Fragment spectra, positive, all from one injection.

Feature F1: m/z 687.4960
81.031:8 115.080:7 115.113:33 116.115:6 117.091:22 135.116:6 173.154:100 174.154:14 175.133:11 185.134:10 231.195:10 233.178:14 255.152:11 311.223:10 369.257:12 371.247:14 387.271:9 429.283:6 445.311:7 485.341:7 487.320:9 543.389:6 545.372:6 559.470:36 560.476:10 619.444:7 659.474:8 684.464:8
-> Low-mass fragments fit 173.154 C10H21O2+, 117.091 C6H13O2+. No confident formula. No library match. tR 10.8 min.

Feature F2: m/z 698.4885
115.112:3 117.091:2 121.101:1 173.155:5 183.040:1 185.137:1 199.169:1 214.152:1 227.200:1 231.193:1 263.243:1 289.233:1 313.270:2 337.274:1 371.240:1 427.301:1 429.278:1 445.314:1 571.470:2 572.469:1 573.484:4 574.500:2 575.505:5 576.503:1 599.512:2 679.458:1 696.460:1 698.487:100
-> Low-mass fragments fit 121.101 C9H13+, 115.112 C7H15O+. No confident formula. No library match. tR 10.8 min.

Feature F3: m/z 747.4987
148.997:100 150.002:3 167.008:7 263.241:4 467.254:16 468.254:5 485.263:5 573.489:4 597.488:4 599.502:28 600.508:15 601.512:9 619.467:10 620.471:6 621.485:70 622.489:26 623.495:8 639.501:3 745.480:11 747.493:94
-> Tentatively CCCCCC=CCC=CCCCCCCCC(=O)OCC(COP(=O)(O)OCC)OC(=O)CCCCCCCC=CCC=CCCCCC or a related isomer (C41H73O8P, [M+Na]+). Likely class: Glycerophospholipids. Estimated probability 0.52. tR 11.0 min.
Peak assignments: 148.997: C2H7NaO4P+; 167.008: C2H9NaO5P+; 485.263: C23H43NaO7P+; 747.493: C41H73NaO8P+ precursor
Candidates for C41H73O8P [M+Na]+, with the chance of each: CCCCCC=CCC=CCCCCCCCC(=O)OCC(COP(=O)(O)OCC)OC(=O)CCCCCCCC=CCC=CCCCCC 0.52; CCCC=CCC=CCCCCCCCC(=O)OCC(COP(=O)(O)OCC)OC(=O)CCCCCCCCCC=CCC=CCCCCC 0.07; CCCCC=CCC=CCCCCCCCC(=O)OCC(COP(=O)(O)OCC)OC(=O)CCCCCCCC=CCC=CCCCCCC 0.03; something else 0.38

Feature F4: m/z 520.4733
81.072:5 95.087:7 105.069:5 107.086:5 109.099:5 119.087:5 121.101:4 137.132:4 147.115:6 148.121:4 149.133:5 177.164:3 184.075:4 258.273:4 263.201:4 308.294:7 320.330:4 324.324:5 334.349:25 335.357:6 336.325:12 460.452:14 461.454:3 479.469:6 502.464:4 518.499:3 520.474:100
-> Ion formula probably C33H62NO3+. tR 10.6 min.

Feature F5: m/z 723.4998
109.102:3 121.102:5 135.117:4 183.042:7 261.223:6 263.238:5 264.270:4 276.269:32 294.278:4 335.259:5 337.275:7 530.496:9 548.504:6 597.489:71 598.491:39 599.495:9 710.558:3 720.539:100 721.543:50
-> Ion C41H72O8P+, likely [M+H]+ of C41H71O8P; structure open. Some main peaks are unassigned, so the spectrum may be mixed. tR 10.1 min.

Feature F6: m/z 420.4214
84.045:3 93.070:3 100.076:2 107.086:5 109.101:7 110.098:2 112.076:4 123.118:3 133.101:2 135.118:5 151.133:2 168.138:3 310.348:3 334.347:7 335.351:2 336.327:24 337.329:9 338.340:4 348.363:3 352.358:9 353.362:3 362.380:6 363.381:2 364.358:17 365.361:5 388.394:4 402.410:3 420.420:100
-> Losses from the precursor: CH4O to 388.394, C4H8 to 364.358. Tentative formulas, best first: C28H54NO+ (score 0.87, explains 81%). If right, neutral C28H53NO, [M+H]+. Under C28H54NO+: assigned ions: 402.410 C28H52N+, 388.394 C27H50N+, 364.358 C24H46NO+, 362.380 C25H48N+, 352.358 C23H46NO+, 348.363 C24H46N+, 336.327 C22H42NO+, 334.347 C23H44N+, 310.348 C21H44N+, 168.138 C10H18NO+, 135.118 C10H15+, 133.101 C10H13+, 123.118 C9H15+, 112.076 C6H10NO+, 109.101 C8H13+, 107.086 C8H11+, 100.076 C5H10NO+, 93.070 C7H9+, 84.045 C4H6NO+. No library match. tR 10.7 min.

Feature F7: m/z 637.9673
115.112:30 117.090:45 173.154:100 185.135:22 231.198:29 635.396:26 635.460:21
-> Low-mass fragments fit 173.154 C10H21O2+, 115.112 C7H15O+. No confident formula. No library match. tR 10.4 min.

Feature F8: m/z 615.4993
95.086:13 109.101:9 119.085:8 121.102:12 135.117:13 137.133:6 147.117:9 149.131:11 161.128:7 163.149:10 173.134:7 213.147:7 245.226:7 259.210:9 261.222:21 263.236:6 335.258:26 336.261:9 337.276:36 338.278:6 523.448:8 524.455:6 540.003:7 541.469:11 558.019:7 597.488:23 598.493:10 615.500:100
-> The ion is C39H67O5+. tR 10.5 min.

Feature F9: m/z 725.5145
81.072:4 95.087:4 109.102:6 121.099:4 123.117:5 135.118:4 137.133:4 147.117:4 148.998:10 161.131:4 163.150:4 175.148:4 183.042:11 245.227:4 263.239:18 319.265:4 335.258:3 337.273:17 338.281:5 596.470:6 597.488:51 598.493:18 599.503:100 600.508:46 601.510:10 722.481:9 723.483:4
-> Ion C41H74O8P+, likely [M+H]+ of C41H73O8P; structure open. Estimated probability 0.97. tR 11.0 min.
Peak assignments: 109.102: C8H13+; 123.117: C9H15+; 137.133: C10H17+; 175.148: C13H19+; 183.042: C5H12O5P+; 337.273: C21H37O3+; 599.503: C39H67O4+
Candidates for C41H73O8P [M+H]+, with the chance of each: CCCCCC=CCC=CCCCCCCCC(=O)OCC(COP(=O)(O)OCC)OC(=O)CCCCCCCC=CCC=CCCCCC 0.30; CCC=CCC=CCC=CCCCCCCCCCC(=O)OC(COC(=O)CCCCCCCC=CCCCCCC)COP(=O)(O)OCC 0.09; something else 0.61

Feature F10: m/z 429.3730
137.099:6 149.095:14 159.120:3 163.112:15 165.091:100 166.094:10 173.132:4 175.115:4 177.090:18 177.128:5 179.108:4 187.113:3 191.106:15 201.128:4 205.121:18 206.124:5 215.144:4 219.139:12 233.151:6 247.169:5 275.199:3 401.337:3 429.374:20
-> Ion C29H49O2+, likely [M+H]+ of C29H48O2; structure open. Likely class: Prenol lipids. Estimated probability 0.72. tR 10.7 min.
Peak assignments: 163.112: C11H15O+; 165.091: C10H13O2+; 177.090: C11H13O2+; 177.128: C12H17O+; 191.106: C12H15O2+; 219.139: C14H19O2+; 247.169: C16H23O2+; 429.374: C29H49O2+ precursor
Candidates for C29H48O2 [M+H]+, with the chance of each: C=C(C)CCCC(C)CCCC(C)CCCC1(C)CCc2c(C)c(O)c(C)c(C)c2O1 0.30; C=C(C)C(CCC(C)CCCC(C)C)CCC1(C)CCc2c(C)c(O)c(C)c(C)c2O1 0.03; something else 0.67

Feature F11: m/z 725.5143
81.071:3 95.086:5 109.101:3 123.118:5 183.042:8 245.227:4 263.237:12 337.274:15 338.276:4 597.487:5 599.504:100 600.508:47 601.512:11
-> Ion C41H74O8P+, likely [M+H]+ of C41H73O8P; structure open. Estimated probability 0.98. tR 11.1 min.
Peak assignments: 95.086: C7H11+; 123.118: C9H15+; 183.042: C5H12O5P+; 263.237: C18H31O+; 337.274: C21H37O3+; 599.504: C39H67O4+
Candidates for C41H73O8P [M+H]+, with the chance of each: CCCCCC=CCC=CCCCCCCCC(=O)OCC(COP(=O)(O)OCC)OC(=O)CCCCCCCC=CCC=CCCCCC 0.30; CCC=CCC=CCC=CCCCCCCCCCC(=O)OC(COC(=O)CCCCCCCC=CCCCCCC)COP(=O)(O)OCC 0.09; something else 0.61

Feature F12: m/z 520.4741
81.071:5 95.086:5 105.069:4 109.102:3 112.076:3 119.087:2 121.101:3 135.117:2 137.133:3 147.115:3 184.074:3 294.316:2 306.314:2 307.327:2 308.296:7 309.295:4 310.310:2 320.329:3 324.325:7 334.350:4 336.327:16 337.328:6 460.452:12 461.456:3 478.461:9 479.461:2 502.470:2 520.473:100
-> Ion formula probably C33H62NO3+. This scan alone may not settle the call. Estimated probability 0.78. tR 10.6 min.
Peak assignments: 81.071: C6H9+; 95.086: C7H11+; 105.069: C8H9+; 112.076: C6H10NO+; 119.087: C9H11+; 121.101: C9H13+; 135.117: C10H15+; 137.133: C10H17+; 294.316: C20H40N+; 308.296: C20H38NO+; 310.310: C20H40NO+; 336.327: C22H42NO+; 460.452: C31H58NO+; 478.461: C31H60NO2+; 520.473: C33H62NO3+ precursor

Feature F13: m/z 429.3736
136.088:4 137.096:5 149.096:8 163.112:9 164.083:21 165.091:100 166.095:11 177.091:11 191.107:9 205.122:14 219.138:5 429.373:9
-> Ion C29H49O2+, likely [M+H]+ of C29H48O2; structure open. Likely class: Prenol lipids. Estimated probability 0.74. tR 11.2 min.
Peak assignments: 137.096: C9H13O+; 149.096: C10H13O+; 163.112: C11H15O+; 164.083: C10H12O2+•; 165.091: C10H13O2+; 177.091: C11H13O2+; 191.107: C12H15O2+; 205.122: C13H17O2+; 219.138: C14H19O2+; 429.373: C29H49O2+ precursor
Candidates for C29H48O2 [M+H]+, with the chance of each: C=C(C)CCCC(C)CCCC(C)CCCC1(C)CCc2c(C)c(O)c(C)c(C)c2O1 0.30; C=C(C)C(CCC(C)CCCC(C)C)CCC1(C)CCc2c(C)c(O)c(C)c(C)c2O1 0.03; something else 0.67

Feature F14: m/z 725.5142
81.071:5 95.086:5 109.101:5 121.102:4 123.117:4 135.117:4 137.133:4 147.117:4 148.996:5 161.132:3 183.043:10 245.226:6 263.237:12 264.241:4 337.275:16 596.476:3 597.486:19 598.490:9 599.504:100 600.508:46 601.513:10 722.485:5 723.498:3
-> Ion C41H74O8P+, likely [M+H]+ of C41H73O8P; structure open. Estimated probability 0.98. tR 11.0 min.
Peak assignments: 81.071: C6H9+; 95.086: C7H11+; 109.101: C8H13+; 123.117: C9H15+; 135.117: C10H15+; 183.043: C5H12O5P+; 245.226: C18H29+; 263.237: C18H31O+; 337.275: C21H37O3+; 599.504: C39H67O4+
Candidates for C41H73O8P [M+H]+, with the chance of each: CCCCCC=CCC=CCCCCCCCC(=O)OCC(COP(=O)(O)OCC)OC(=O)CCCCCCCC=CCC=CCCCCC 0.30; CCC=CCC=CCC=CCCCCCCCCCC(=O)OC(COC(=O)CCCCCCCC=CCCCCCC)COP(=O)(O)OCC 0.09; something else 0.61

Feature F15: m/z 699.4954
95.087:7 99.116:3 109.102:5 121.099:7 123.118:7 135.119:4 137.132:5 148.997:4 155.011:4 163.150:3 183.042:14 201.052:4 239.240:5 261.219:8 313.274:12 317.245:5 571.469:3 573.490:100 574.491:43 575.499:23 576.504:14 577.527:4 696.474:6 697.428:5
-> Tentatively CCC=CCC=CCC=CCCCCCCCC(=O)OC(COC(=O)CCCCCCCCCCCCCCC)COP(=O)(O)OCC or a related isomer (C39H71O8P, [M+H]+). Likely class: Glycerophospholipids. Estimated probability 0.67. tR 11.2 min.
Peak assignments: 95.087: C7H11+; 109.102: C8H13+; 123.118: C9H15+; 137.132: C10H17+; 155.011: C3H8O5P+; 183.042: C5H12O5P+; 313.274: C19H37O3+; 573.490: C37H65O4+
Candidates for C39H71O8P [M+H]+, with the chance of each: CCC=CCC=CCC=CCCCCCCCC(=O)OC(COC(=O)CCCCCCCCCCCCCCC)COP(=O)(O)OCC 0.67; CCC=CCC=CCC=CCCCCCCCC(=O)OCC(COP(=O)(O)OCC)OC(=O)CCCCCCCCCCCCCCC (in silico) 0.04; something else 0.29

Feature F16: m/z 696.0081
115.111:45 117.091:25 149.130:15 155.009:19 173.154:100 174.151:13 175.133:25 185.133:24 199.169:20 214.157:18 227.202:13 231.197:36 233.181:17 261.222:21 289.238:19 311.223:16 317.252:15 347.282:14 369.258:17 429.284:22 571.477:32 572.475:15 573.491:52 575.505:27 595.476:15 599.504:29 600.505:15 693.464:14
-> Low-mass fragments fit 173.154 C10H21O2+, 117.091 C6H13O2+. No confident formula. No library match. tR 10.8 min.

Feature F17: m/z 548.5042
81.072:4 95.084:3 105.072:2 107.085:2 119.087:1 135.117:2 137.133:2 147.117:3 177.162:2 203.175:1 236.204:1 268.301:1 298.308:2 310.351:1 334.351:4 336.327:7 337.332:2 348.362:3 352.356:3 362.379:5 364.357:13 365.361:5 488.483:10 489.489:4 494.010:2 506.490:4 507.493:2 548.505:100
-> Losses from the precursor: C2H4O2 to 488.483. Tentative formulas, best first: C35H66NO3+ (score 0.94, explains 48%). If right, neutral C35H65NO3, [M+H]+. Under C35H66NO3+: main product ions: 488.483 C33H62NO+, 364.357 C24H46NO+, 362.379 C25H48N+, 348.362 C24H46N+, 336.327 C22H42NO+, 268.301 C18H38N+, 147.117 C11H15+, 137.133 C10H17+, 135.117 C10H15+, 107.085 C8H11+. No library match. tR 11.2 min.

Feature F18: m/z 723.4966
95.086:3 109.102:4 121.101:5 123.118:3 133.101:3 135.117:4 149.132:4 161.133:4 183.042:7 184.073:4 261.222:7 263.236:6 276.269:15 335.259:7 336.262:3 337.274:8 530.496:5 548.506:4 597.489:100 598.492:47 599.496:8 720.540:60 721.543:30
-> Ion C41H72O8P+, likely [M+H]+ of C41H71O8P; structure open. tR 10.2 min.

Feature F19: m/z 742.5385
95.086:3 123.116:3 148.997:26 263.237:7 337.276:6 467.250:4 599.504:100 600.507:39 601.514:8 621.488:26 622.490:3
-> Tentatively CCCCCC=CCC=CCCCCCCCC(=O)OCC(COP(=O)(O)OCC)OC(=O)CCCCCCCC=CCC=CCCCCC or a related isomer (C41H73O8P, [M+NH4]+). Estimated probability 0.63. tR 11.1 min.
Peak assignments: 263.237: C18H31O+; 599.504: C39H67O4+; 621.488: C34H70O7P+
Candidates for C41H73O8P [M+NH4]+, with the chance of each: CCCCCC=CCC=CCCCCCCCC(=O)OCC(COP(=O)(O)OCC)OC(=O)CCCCCCCC=CCC=CCCCCC 0.63; CCCC=CCC=CCCCCCCCC(=O)OCC(COP(=O)(O)OCC)OC(=O)CCCCCCCCCC=CCC=CCCCCC 0.03; something else 0.34

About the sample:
Source given for the study: food metagenome
MS platform: maXis
Food category: food_source_plant
Method: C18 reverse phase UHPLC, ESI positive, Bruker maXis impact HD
Setting: solid material, frozen
Material: Lemon_peel
Extract: ethanol-water (19:1)
Study: GFOP - Food - Beverage - Data set 1
Keywords: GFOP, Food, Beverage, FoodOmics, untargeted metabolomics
